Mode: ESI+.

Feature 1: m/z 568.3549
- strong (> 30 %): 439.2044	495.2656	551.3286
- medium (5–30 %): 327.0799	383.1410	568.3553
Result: Likely formula C34H47O4P ([M+NH4]+, ion C34H51NO4P+). Confidence 0.90. It comes off at 5.6 min.
Peaks:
- 327.0799 = C18H16O4P+
- 383.1410 = C22H24O4P+
- 439.2044 = C26H32O4P+
- 495.2656 = C30H40O4P+ (loss of C4H11N)
- 551.3286 = C34H48O4P+ (loss of NH3)
- 568.3553 = C34H51NO4P+ precursor
Possible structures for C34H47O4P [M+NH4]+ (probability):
- 0.22 bis(2,4-ditert-butylphenyl) phenyl phosphate, CC(C)(C)c1ccc(OP(=O)(Oc2ccccc2)Oc2ccc(C(C)(C)C)cc2C(C)(C)C)c(C(C)(C)C)c1
- 0.12 CC(C)(C)c1ccc(OP(=O)(Oc2ccc(C(C)(C)C)cc2)Oc2ccc(C(C)(C)C)cc2C(C)(C)C)cc1 (in silico)
- 0.66 something else

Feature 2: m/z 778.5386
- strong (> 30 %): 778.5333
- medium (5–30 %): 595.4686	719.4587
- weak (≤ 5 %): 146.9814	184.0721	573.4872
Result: Best ion formula, uncertain: C42H78NNaO8P+. Likely class: Glycerophospholipids. Confidence 0.51. It comes off at 5.7 min.
Peaks:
- 146.9814 = C2H5NaO4P+
- 719.4587 = C39H69NaO8P+ (loss of C3H9N)
- 778.5333 = C42H78NNaO8P+ precursor

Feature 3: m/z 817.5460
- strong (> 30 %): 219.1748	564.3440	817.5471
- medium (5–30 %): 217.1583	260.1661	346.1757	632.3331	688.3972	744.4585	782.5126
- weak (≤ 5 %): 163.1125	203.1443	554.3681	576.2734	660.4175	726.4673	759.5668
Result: Likely formula C48H69N3O7 ([M+NH4]+, ion C48H73N4O7+). Confidence 0.74. It comes off at 5.3 min.
Peaks:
- 217.1583 = C15H21O+
- 219.1748 = C15H23O+
- 260.1661 = C16H22NO2+
- 346.1757 = C18H24N3O4+
- 564.3440 = C33H46N3O5+
- 576.2734 = C32H38N3O7+
- 632.3331 = C36H46N3O7+
- 688.3972 = C40H54N3O7+
- 744.4585 = C44H62N3O7+ (loss of C4H11N)
- 782.5126 = C48H68N3O6+ (loss of H2O + NH3)
- 817.5471 = C48H73N4O7+ precursor
Possible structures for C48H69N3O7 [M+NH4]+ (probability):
- 0.12 CC(C)(C)c1cc(Cn2c(=O)n(Cc3cc(C(C)(C)C)c(O)c(C(C)(C)C)c3)c(=O)n(C(O)c3cc(C(C)(C)C)c(O)c(C(C)(C)C)c3)c2=O)cc(C(C)(C)C)c1O (in silico)
- 0.04 CC(C)(C)c1cc(Cn2c(=O)n(Cc3cc(C(C)(C)C)c(O)c(C(C)(C)C)c3)c(=O)n(Cc3cc(C(C)(C)C)c(O)c(C(C)(C)CO)c3)c2=O)cc(C(C)(C)C)c1O (in silico)
- 0.84 something else

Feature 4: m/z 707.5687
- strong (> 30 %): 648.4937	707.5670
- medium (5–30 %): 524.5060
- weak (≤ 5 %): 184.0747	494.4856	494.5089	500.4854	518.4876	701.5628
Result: Losses from the precursor: C3H9N to 648.4937. Tentative formulas, best first: C38H80N2O7P+ (84% of fragment height). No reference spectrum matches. It comes off at 5.2 min.

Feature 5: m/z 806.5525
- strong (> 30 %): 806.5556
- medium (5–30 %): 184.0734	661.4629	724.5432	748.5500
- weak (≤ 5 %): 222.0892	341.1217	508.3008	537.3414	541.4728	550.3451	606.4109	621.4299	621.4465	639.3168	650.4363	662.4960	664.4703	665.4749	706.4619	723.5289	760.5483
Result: Best ion formula, uncertain: C42H81NO11P+. Confidence 0.51. It comes off at 5.3 min.
Peaks:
- 184.0734 = C5H15NO4P+
- 222.0892 = C8H17NO4P+
- 341.1217 = C16H21O8+
- 508.3008 = C24H47NO8P+
- 541.4728 = C33H66O3P+
- 606.4109 = C31H61NO8P+
- 621.4465 = C33H66O8P+
- 650.4363 = C33H65NO9P+
- 665.4749 = C35H70O9P+
- 706.4619 = C36H69NO10P+
- 748.5500 = C40H79NO9P+ (loss of C2H2O2)
- 760.5483 = C41H79NO9P+ (loss of CH2O2)
- 806.5556 = C42H81NO11P+ precursor

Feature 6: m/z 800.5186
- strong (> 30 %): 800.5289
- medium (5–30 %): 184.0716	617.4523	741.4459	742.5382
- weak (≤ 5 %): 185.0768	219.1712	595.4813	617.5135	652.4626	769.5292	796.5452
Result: Best ion formula, uncertain: C44H76NNaO8P+. Confidence 0.77. It comes off at 5.5 min.
Peaks:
- 219.1712 = C13H24NaO+
- 595.4813 = C34H69NaO4P+
- 741.4459 = C41H67NaO8P+ (loss of C3H9N)
- 800.5289 = C44H76NNaO8P+ precursor

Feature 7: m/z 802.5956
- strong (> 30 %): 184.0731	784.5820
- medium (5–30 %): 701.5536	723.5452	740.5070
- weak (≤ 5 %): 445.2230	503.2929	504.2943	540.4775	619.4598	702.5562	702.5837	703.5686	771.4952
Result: Best ion formula, uncertain: C44H85NO9P+. This scan alone may not settle the call. Confidence 0.65. It comes off at 5.2 min.
Peaks:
- 184.0731 = C5H15NO4P+
- 784.5820 = C44H83NO8P+ (loss of H2O)

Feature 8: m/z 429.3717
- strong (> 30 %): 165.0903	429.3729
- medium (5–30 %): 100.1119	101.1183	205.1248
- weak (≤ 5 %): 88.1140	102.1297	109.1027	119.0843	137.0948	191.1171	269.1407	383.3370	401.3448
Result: Ion formula C29H49O2+; adduct and structure open. This scan alone may not settle the call. Confidence 0.96. It comes off at 5.2 min.
Peaks:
- 165.0903 = C10H13O2+
- 429.3729 = C29H49O2+ precursor

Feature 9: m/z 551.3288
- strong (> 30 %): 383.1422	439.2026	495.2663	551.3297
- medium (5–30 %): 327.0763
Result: Tentatively bis(2,4-ditert-butylphenyl) phenyl phosphate, CC(C)(C)c1ccc(OP(=O)(Oc2ccccc2)Oc2ccc(C(C)(C)C)cc2C(C)(C)C)c(C(C)(C)C)c1 (C34H47O4P, [M+H]+). Likely class: Organic phosphoric acids and derivatives. Confidence 0.55. It comes off at 5.6 min.
Peaks:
- 327.0763 = C18H16O4P+
- 383.1422 = C22H24O4P+
- 439.2026 = C26H32O4P+
- 495.2663 = C30H40O4P+ (loss of C4H8)
- 551.3297 = C34H48O4P+ precursor
Possible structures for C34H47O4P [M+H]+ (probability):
- 0.55 bis(2,4-ditert-butylphenyl) phenyl phosphate, CC(C)(C)c1ccc(OP(=O)(Oc2ccccc2)Oc2ccc(C(C)(C)C)cc2C(C)(C)C)c(C(C)(C)C)c1
- 0.45 something else

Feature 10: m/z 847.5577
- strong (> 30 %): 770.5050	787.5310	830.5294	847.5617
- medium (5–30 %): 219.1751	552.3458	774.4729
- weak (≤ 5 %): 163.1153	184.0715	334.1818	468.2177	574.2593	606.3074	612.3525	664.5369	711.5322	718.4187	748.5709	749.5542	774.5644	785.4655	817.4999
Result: Best ion formula, uncertain: C45H81N2NaO9P+. Another ion of the same compound would help confirm this. It comes off at 5.4 min.

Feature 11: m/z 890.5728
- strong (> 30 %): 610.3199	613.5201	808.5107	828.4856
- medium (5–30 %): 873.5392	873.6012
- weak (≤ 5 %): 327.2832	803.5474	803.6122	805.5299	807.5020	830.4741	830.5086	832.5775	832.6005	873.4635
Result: Best ion formula, uncertain: C46H85NO13P+. Another ion of the same compound would help confirm this. It comes off at 5.6 min.

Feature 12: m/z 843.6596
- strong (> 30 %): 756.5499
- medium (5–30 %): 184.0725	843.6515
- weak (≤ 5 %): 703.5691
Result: Likely formula C47H88NO8P ([M+NH4]+, ion C47H92N2O8P+). Confidence 0.82. It comes off at 5.7 min.
Peaks:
- 184.0725 = C5H15NO4P+
- 756.5499 = C42H79NO8P+ (loss of C5H13N)
- 843.6515 = C47H92N2O8P+ precursor

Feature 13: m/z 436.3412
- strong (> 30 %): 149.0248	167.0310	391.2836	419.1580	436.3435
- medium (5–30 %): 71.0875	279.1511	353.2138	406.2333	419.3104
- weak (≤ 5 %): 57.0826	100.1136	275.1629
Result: Best ion formula, uncertain: C26H46NO4+. It comes off at 5.0 min.

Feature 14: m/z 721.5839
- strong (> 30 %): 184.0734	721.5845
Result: Likely formula C39H81N2O7P ([M+H]+, ion C39H82N2O7P+). Confidence 0.85. It comes off at 5.5 min.
Peaks:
- 184.0734 = C5H15NO4P+
- 721.5845 = C39H82N2O7P+ precursor

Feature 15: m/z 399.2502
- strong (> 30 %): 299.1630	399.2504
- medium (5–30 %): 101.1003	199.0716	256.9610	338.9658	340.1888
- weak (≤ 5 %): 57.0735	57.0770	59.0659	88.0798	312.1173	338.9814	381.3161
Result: Ion formula C18H40O7P+; adduct and structure open. This scan alone may not settle the call. It comes off at 5.0 min.

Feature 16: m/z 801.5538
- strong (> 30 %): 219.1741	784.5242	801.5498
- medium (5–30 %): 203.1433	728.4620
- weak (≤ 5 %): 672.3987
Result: Tentatively Irganox 3114, CC(C)(C)c1cc(Cn2c(=O)n(Cc3cc(C(C)(C)C)c(O)c(C(C)(C)C)c3)c(=O)n(Cc3cc(C(C)(C)C)c(O)c(C(C)(C)C)c3)c2=O)cc(C(C)(C)C)c1O (C48H69N3O6, [M+NH4]+). Likely class: Benzene and substituted derivatives. Confidence 0.66. It comes off at 5.6 min.
Peaks:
- 203.1433 = C14H19O+
- 219.1741 = C15H23O+
- 728.4620 = C44H62N3O6+ (loss of C4H11N)
- 784.5242 = C48H70N3O6+ (loss of NH3)
- 801.5498 = C48H73N4O6+ precursor
Possible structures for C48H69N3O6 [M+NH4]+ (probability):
- 0.66 Irganox 3114, CC(C)(C)c1cc(Cn2c(=O)n(Cc3cc(C(C)(C)C)c(O)c(C(C)(C)C)c3)c(=O)n(Cc3cc(C(C)(C)C)c(O)c(C(C)(C)C)c3)c2=O)cc(C(C)(C)C)c1O
- 0.34 something else

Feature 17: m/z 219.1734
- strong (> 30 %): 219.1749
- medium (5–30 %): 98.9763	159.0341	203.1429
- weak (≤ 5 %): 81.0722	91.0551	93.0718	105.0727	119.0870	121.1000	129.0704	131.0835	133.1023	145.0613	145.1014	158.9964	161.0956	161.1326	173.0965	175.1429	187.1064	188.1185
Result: Low-mass fragments fit 161.1326 C12H17+, 145.1014 C11H13+. No confident formula. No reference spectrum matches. It comes off at 5.6 min.

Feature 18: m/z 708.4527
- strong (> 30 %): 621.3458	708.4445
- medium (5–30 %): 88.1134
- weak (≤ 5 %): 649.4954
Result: Tentative formulas, best first: C35H66NO13+ (56% of fragment height). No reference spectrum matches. It comes off at 5.3 min.

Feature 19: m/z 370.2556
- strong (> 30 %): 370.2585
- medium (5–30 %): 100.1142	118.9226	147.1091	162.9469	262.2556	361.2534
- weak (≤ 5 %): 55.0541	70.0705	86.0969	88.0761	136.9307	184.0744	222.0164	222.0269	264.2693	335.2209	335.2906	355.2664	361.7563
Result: Low-mass fragments fit 88.0761 C4H10NO+, 86.0969 C5H12N+. No confident formula. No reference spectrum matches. It comes off at 5.2 min.

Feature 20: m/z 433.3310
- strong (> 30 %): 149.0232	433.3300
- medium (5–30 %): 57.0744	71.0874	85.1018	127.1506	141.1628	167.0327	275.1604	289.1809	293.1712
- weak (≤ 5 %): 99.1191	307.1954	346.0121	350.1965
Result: Ion formula C27H45O4+; adduct and structure open. This scan alone may not settle the call. Confidence 0.96. It comes off at 5.0 min.
Peaks:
- 85.1018 = C6H13+
- 149.0232 = C8H5O3+
- 289.1809 = C18H25O3+
- 433.3300 = C27H45O4+ precursor

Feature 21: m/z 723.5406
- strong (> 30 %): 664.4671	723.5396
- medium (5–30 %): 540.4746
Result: A weak lead: SM 34:2;O2, C39H77N2O6P, [M+Na]+. Confidence 0.55. It comes off at 5.2 min.
Peaks:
- 664.4671 = C36H68NNaO6P+ (loss of C3H9N)
- 723.5396 = C39H77N2NaO6P+ precursor

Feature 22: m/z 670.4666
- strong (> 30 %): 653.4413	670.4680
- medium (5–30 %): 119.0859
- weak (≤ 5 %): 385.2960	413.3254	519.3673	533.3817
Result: Likely formula C40H60O7 ([M+NH4]+, ion C40H64NO7+). Confidence 0.79. It comes off at 5.4 min.
Peaks:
- 119.0859 = C9H11+
- 533.3817 = C32H53O6+
- 653.4413 = C40H61O7+ (loss of NH3)
- 670.4680 = C40H64NO7+ precursor
Possible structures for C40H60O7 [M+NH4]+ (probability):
- 0.30 CCCCCCCCCCCCCCCCCC(=O)OCC(O)C1OC(c2ccc(C)cc2)OC2COC(c3ccc(C)cc3)OC21
- 0.03 CCCCCCCCCCCCCCCCCC(=O)OCC(O)C1OC(c2ccc(C)c(C)c2)OC2COC(c3ccccc3)OC21 (in silico)
- 0.03 CCCCCCCCCCCCCCCC(=O)OCC(O)C1OC(c2ccc(CC)cc2)OC2COC(c3ccc(CC)cc3)OC21 (in silico)
- 0.64 something else

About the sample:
Organism: Homo sapiens
Sample: clinical group: scleroderma, high risk, normal pulmonary pressures; method: reversed-phase LC-MS, positive mode, QTOF; treatment: peak exercise; material: plasma
Project: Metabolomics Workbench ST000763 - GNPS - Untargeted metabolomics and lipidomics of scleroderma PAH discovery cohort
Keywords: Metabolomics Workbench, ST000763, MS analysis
